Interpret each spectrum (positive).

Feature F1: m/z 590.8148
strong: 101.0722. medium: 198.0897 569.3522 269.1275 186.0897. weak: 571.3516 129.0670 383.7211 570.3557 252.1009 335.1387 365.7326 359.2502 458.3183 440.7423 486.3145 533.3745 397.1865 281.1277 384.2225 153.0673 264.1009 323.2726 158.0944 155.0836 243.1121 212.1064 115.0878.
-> By mass alone: 115.0878 C5H11N2O+, 101.0722 C4H9N2O+. No confident formula. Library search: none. Elutes at 12.9 min.

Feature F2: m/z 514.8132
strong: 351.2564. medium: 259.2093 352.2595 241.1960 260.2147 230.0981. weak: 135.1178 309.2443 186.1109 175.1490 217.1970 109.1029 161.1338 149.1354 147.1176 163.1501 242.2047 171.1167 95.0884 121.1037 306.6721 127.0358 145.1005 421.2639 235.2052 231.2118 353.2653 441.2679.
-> By mass alone: 163.1501 C12H19+, 149.1354 C11H17+, 121.1037 C9H13+, 109.1029 C8H13+. No confident formula. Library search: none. Elutes at 12.9 min.

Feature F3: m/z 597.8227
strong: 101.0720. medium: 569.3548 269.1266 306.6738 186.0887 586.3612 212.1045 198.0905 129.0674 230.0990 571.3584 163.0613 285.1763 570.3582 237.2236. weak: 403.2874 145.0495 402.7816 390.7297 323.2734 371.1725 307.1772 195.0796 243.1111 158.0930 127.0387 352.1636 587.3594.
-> By mass alone: 101.0720 C4H9N2O+. No confident formula. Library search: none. Elutes at 13.1 min.

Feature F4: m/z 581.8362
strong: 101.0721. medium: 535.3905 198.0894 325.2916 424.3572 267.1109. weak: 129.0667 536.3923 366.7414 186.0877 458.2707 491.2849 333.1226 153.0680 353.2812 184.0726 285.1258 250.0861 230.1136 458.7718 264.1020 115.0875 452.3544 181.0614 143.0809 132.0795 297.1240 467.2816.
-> By mass alone: 115.0875 C5H11N2O+, 101.0721 C4H9N2O+. No confident formula. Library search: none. Elutes at 13.2 min.

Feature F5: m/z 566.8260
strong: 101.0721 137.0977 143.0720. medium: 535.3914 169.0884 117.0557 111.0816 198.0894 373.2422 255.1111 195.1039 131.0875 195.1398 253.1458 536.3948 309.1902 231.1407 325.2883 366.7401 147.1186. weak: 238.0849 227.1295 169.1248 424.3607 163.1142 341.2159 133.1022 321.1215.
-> By mass alone: 147.1186 C11H15+, 101.0721 C4H9N2O+. No confident formula. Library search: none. Elutes at 13.3 min.

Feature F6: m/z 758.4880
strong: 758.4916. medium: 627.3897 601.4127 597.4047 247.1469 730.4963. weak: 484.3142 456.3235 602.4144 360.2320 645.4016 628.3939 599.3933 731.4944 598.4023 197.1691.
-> Mass differences fit CO to 730.4963. Formula candidates: C36H73NO13P+, score 0.15; C41H69NNaO10+, score 0.09. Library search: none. Elutes at 13.3 min.

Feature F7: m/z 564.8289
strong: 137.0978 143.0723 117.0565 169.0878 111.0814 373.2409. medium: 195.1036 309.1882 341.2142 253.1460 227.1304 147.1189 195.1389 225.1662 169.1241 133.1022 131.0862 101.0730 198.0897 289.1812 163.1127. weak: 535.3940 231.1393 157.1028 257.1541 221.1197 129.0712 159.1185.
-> By mass alone: 159.1185 C12H15+, 157.1028 C12H13+, 129.0712 C10H9+, 101.0730 C4H9N2O+. No confident formula. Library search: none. Elutes at 13.4 min.

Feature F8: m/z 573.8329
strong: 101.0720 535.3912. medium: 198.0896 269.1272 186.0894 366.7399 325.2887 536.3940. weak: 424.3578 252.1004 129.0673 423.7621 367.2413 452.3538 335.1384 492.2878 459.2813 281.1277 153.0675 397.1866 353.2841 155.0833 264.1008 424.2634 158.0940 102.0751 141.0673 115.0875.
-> By mass alone: 115.0875 C5H11N2O+, 101.0720 C4H9N2O+. No confident formula. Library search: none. Elutes at 13.5 min.

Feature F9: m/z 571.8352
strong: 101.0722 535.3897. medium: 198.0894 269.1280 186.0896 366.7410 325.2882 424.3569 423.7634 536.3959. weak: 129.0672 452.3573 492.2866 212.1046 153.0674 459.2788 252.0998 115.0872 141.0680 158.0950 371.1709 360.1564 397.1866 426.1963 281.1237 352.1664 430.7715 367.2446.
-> By mass alone: 115.0872 C5H11N2O+, 101.0722 C4H9N2O+. No confident formula. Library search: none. Elutes at 13.6 min.

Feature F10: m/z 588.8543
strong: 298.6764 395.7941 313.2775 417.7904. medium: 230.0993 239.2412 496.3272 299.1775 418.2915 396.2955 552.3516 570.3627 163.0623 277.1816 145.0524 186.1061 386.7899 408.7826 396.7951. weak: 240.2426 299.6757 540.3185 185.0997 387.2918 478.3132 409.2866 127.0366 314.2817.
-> No confident formula. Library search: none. Elutes at 14.1 min.

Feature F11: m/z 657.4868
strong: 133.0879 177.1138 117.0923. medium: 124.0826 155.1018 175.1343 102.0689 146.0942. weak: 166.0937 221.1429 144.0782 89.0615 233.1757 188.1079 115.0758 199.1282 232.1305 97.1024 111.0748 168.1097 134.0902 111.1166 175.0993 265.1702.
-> Tentative composition C33H69O12+. This spectrum alone may not be enough to confirm it. Elutes at 16.3 min.
Candidates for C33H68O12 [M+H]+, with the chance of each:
  PPG (11), CC(O)COC(C)COC(C)COC(C)COC(C)COC(C)COC(C)COC(C)COC(C)COC(C)COC(C)CO: 45%
  other: 55%
Peak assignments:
  89.0615 C4H9O2+
  97.1024 C7H13+
  111.1166 C8H15+
  115.0758 C6H11O2+
  117.0923 C6H13O2+
  175.0993 C8H15O4+
  175.1343 C9H19O3+
  233.1757 C12H25O4+

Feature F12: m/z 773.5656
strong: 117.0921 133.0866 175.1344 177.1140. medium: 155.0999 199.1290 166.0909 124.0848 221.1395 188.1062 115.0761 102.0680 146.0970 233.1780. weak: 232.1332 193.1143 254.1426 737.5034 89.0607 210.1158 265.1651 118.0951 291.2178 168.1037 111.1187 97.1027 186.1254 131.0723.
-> C39H81O14+; most likely C39H80O14 as [M+H]+. No structure assigned. Elutes at 17.0 min.
Peak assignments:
  89.0607 C4H9O2+
  97.1027 C7H13+
  111.1187 C8H15+
  115.0761 C6H11O2+
  117.0921 C6H13O2+
  175.1344 C9H19O3+
  233.1780 C12H25O4+
  265.1651 C12H25O6+
  291.2178 C15H31O5+

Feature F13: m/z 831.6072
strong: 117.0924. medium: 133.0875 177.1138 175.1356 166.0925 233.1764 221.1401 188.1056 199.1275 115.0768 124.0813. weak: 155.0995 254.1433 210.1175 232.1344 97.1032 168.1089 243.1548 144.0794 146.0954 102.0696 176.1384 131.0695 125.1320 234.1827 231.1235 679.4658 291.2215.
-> C42H87O15+; most likely C42H86O15 as [M+H]+. No structure assigned. A better scan would help confirm this. Elutes at 17.0 min.
Candidates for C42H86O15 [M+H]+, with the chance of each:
  CC(O)COC(C)COC(C)COC(C)COC(C)COC(C)COC(C)COC(C)COC(C)COC(C)COC(C)COC(C)COC(C)COC(C)CO: 13%
  other: 87%
Peak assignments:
  97.1032 C7H13+
  115.0768 C6H11O2+
  117.0924 C6H13O2+
  125.1320 C9H17+
  175.1356 C9H19O3+
  231.1235 C11H19O5+
  233.1764 C12H25O4+
  291.2215 C15H31O5+

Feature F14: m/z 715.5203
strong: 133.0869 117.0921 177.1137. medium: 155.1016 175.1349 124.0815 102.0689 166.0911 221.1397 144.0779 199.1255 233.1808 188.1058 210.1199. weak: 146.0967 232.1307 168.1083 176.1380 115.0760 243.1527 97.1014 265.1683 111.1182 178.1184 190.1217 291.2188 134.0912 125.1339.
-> Tentative composition C36H75O13+. Elutes at 17.2 min.
Peak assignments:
  97.1014 C7H13+
  111.1182 C8H15+
  115.0760 C6H11O2+
  117.0921 C6H13O2+
  125.1339 C9H17+
  175.1349 C9H19O3+
  265.1683 C12H25O6+
  291.2188 C15H31O5+

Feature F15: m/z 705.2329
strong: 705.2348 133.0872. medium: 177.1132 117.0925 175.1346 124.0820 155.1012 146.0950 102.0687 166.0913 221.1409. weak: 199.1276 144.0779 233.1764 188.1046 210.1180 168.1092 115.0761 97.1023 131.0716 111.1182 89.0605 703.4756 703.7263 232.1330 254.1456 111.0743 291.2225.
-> By mass alone: 111.1182 C8H15+, 97.1023 C7H13+, 89.0605 C4H9O2+. No confident formula. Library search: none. Elutes at 17.5 min.

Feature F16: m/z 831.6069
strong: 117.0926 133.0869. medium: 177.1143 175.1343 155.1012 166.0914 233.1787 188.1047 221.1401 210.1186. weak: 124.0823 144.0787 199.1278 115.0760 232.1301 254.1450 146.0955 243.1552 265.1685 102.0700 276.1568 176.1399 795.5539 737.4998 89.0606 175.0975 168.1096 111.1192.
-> C42H87O15+; most likely C42H86O15 as [M+H]+. No structure assigned. A better scan would help confirm this. Elutes at 17.7 min.
Candidates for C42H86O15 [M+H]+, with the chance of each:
  CC(O)COC(C)COC(C)COC(C)COC(C)COC(C)COC(C)COC(C)COC(C)COC(C)COC(C)COC(C)COC(C)COC(C)CO: 13%
  other: 87%
Peak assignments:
  89.0606 C4H9O2+
  111.1192 C8H15+
  115.0760 C6H11O2+
  117.0926 C6H13O2+
  175.0975 C8H15O4+
  175.1343 C9H19O3+
  233.1787 C12H25O4+
  265.1685 C12H25O6+

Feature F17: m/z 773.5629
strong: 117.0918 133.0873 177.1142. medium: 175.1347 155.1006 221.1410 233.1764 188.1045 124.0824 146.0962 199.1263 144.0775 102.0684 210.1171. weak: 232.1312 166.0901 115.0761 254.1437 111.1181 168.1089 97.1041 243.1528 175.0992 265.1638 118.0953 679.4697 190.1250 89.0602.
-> C39H81O14+; most likely C39H80O14 as [M+H]+. No structure assigned. Elutes at 17.9 min.
Peak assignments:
  89.0602 C4H9O2+
  111.1181 C8H15+
  115.0761 C6H11O2+
  117.0918 C6H13O2+
  175.0992 C8H15O4+
  175.1347 C9H19O3+
  233.1764 C12H25O4+
  265.1638 C19H21O+

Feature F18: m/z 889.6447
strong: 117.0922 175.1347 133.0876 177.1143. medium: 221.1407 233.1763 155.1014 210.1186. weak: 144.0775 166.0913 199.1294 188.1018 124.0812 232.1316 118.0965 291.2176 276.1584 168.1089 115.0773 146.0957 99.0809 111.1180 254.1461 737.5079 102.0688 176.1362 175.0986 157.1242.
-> C45H93O16+; most likely C45H92O16 as [M+H]+. No structure assigned. A better scan would help confirm this. Elutes at 17.9 min.
Candidates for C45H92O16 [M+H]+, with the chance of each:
  CC(O)COC(C)COC(C)COC(C)COC(C)COC(C)COC(C)COC(C)COC(C)COC(C)COC(C)COC(C)COC(C)COC(C)COC(C)CO: 29%
  other: 71%
Peak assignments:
  99.0809 C6H11O+
  111.1180 C8H15+
  115.0773 C6H11O2+
  117.0922 C6H13O2+
  157.1242 C9H17O2+
  175.0986 C8H15O4+
  175.1347 C9H19O3+
  233.1763 C12H25O4+
  291.2176 C15H31O5+

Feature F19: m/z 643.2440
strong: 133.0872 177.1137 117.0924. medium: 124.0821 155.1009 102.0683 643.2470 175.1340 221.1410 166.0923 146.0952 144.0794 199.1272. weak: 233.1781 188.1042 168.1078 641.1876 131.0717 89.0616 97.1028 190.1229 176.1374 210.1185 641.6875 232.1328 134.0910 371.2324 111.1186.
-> By mass alone: 111.1186 C8H15+, 97.1028 C7H13+, 89.0616 C4H9O2+. No confident formula. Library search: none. Elutes at 18.8 min.

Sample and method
Organism or sample type: Nostoc calcicola
Acquired on: impact
Fraction: BA7
Dataset: Fractionation of strain 142 and 5
MassIVE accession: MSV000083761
